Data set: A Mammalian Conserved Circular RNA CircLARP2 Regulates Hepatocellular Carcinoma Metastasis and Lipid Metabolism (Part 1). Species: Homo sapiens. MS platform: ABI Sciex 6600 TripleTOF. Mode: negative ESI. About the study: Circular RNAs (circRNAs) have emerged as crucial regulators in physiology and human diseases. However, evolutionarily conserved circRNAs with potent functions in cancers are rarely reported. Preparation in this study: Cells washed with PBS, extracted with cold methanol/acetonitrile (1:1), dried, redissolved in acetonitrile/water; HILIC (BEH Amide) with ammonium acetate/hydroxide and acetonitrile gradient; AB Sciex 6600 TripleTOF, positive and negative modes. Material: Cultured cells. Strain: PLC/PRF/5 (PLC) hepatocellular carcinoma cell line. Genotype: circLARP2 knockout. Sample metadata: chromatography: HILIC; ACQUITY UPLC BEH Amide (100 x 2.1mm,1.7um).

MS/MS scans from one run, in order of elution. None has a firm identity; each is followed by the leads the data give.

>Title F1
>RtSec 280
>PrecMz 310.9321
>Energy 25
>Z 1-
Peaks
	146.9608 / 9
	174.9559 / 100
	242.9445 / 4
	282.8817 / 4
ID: Reads as inorganic or metal-containing ion.

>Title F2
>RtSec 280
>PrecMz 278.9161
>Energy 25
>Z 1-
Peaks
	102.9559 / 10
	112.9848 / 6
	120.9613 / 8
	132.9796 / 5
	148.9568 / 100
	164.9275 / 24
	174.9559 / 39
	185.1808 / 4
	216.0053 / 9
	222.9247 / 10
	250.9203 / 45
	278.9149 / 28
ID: Reads as inorganic or metal-containing ion.

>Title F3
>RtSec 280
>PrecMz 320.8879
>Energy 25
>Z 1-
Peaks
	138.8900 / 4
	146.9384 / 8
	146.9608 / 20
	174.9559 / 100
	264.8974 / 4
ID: Reads as inorganic or metal-containing ion.

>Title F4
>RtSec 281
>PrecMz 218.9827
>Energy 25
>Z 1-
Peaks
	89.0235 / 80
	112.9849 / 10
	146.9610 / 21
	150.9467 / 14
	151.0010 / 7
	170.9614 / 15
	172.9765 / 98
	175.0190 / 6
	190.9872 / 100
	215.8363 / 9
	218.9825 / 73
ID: Reads as inorganic or metal-containing ion.

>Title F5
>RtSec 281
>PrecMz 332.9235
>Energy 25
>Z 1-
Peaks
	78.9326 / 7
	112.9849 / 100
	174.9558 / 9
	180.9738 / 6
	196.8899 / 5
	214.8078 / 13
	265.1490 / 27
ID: Reads as inorganic or metal-containing ion. This scan alone may not settle the call.

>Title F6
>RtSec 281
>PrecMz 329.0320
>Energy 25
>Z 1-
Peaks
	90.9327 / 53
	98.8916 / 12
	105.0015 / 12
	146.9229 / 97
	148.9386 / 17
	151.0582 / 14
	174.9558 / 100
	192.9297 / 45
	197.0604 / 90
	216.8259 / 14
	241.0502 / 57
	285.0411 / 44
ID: Likely formula C16H10O8 ([M-H]-, ion C16H9O8-). Some main peaks are unassigned, so the spectrum may be mixed. The spectrum may be mixed.

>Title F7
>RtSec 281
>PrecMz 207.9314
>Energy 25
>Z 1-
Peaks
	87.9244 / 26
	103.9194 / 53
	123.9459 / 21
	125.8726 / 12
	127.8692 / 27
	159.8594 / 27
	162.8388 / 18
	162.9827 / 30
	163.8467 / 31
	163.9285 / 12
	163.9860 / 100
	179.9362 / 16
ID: Reads as inorganic or metal-containing ion. The spectrum may be mixed.

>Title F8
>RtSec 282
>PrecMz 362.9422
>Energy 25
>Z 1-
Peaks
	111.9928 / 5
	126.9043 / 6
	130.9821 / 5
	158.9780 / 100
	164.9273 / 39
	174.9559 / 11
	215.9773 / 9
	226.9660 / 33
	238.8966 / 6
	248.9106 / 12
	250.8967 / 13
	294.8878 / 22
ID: Reads as inorganic or metal-containing ion.

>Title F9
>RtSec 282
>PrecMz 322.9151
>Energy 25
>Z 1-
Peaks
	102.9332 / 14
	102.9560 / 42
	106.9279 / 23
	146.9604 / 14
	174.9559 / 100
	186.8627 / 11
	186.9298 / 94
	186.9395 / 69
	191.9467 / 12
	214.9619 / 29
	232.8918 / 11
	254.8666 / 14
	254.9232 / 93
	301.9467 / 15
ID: Reads as inorganic or metal-containing ion.

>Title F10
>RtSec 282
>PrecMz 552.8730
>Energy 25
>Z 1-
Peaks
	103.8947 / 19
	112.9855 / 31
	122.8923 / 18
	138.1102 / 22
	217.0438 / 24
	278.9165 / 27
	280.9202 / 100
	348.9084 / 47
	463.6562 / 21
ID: Reads as inorganic or metal-containing ion.

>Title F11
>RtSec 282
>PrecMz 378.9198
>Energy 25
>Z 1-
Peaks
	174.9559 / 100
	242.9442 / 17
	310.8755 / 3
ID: Reads as inorganic or metal-containing ion.

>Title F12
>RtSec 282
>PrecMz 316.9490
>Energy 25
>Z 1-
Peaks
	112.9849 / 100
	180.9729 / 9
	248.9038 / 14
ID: Reads as inorganic or metal-containing ion.

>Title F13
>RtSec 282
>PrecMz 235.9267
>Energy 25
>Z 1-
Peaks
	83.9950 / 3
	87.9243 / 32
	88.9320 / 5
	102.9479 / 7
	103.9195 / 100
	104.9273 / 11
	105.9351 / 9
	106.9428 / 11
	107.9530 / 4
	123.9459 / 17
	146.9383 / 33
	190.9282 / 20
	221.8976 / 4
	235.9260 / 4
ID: Reads as inorganic or metal-containing ion.

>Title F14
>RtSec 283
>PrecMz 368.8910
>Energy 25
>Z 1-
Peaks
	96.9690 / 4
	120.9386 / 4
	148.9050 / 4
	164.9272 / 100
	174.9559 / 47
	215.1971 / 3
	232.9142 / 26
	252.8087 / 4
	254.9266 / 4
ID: Reads as inorganic or metal-containing ion.

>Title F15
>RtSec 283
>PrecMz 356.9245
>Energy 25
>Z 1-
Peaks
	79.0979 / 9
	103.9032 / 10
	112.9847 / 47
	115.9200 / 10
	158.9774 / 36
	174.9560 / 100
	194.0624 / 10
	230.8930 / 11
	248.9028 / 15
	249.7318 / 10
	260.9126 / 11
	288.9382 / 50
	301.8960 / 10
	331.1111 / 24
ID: Reads as inorganic or metal-containing ion.

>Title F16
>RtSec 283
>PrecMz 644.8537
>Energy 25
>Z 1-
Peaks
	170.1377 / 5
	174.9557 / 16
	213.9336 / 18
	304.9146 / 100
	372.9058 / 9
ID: Reads as inorganic or metal-containing ion.

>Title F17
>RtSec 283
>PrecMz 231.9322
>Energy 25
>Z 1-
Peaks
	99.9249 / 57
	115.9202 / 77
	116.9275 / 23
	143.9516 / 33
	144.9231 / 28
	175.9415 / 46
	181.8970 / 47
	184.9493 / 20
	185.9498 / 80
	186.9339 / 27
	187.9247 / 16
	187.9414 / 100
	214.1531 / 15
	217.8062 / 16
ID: Reads as inorganic or metal-containing ion.

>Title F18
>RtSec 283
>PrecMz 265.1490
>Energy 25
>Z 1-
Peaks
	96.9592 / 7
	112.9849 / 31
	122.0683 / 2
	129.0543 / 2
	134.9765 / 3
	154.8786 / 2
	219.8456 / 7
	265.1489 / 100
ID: Best ion formula, uncertain: C12H25O4S-.

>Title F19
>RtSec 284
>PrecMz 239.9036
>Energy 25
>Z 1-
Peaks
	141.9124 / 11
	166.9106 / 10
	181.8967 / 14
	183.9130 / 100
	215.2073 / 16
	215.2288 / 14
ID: Reads as inorganic or metal-containing ion.

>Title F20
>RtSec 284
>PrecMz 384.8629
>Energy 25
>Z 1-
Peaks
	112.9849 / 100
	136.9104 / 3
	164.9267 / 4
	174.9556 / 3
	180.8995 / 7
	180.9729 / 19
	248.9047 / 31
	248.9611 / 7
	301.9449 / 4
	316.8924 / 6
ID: Reads as inorganic or metal-containing ion. The spectrum may be mixed.

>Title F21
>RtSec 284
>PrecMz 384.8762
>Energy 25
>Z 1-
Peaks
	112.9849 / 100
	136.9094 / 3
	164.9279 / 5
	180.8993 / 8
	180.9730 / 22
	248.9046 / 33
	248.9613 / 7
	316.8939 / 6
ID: Reads as inorganic or metal-containing ion. The spectrum may be mixed.

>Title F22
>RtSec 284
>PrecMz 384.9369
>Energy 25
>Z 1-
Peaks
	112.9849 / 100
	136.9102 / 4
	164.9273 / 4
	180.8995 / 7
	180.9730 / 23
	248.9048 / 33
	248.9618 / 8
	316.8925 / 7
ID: Reads as inorganic or metal-containing ion.

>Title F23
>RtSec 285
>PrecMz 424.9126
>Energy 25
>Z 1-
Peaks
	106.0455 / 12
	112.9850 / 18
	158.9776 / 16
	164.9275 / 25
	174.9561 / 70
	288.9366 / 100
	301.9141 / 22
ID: Reads as inorganic or metal-containing ion.

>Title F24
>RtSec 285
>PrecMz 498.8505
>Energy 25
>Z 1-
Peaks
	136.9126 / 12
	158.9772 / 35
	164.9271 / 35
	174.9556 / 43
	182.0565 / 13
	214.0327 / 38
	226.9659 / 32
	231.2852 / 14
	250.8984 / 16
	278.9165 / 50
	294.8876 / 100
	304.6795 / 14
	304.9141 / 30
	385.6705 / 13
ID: Reads as inorganic or metal-containing ion.

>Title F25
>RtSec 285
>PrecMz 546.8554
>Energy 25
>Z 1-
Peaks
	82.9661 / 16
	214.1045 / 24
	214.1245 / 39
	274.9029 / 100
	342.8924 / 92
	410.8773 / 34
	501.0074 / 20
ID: Reads as inorganic or metal-containing ion.

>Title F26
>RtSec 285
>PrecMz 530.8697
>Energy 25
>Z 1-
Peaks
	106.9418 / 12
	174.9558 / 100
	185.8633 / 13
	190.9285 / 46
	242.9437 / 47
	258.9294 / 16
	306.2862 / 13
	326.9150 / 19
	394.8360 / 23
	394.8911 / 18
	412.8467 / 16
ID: Reads as inorganic or metal-containing ion.

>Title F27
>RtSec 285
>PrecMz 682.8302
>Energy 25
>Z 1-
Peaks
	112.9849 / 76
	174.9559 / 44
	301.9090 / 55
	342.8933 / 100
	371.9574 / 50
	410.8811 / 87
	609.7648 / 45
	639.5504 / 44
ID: Reads as inorganic or metal-containing ion.

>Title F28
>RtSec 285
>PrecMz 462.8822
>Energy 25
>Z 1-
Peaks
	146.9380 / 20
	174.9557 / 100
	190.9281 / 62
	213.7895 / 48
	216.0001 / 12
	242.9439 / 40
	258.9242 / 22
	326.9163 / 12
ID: Reads as inorganic or metal-containing ion.

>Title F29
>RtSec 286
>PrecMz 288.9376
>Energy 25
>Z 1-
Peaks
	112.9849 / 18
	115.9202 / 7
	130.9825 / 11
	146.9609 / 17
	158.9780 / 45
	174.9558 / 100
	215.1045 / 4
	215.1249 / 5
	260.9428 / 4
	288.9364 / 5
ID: Reads as inorganic or metal-containing ion.
